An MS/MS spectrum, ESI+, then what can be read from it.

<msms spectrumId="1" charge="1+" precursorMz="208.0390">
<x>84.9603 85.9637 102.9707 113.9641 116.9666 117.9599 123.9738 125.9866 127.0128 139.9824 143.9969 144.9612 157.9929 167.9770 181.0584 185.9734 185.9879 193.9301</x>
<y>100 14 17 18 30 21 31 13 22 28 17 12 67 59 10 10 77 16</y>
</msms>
Likely inorganic or metal-containing ion. Confidence 0.80. It comes off at 6.2 min.

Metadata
Organism: Mus musculus
Instrument: Q Exactive Plus
Study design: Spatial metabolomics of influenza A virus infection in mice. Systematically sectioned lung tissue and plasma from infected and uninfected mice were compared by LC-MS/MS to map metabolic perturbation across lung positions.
This injection: extract: methanol-water then dichloromethane-methanol; health: influenza; treatment: influenza A virus infection; method: C8 reverse phase, positive polarity, ddMS2, Q Exactive Plus; latitude and longitude as deposited: 35.19 N, 97.44 W; material: lung tissue
Project: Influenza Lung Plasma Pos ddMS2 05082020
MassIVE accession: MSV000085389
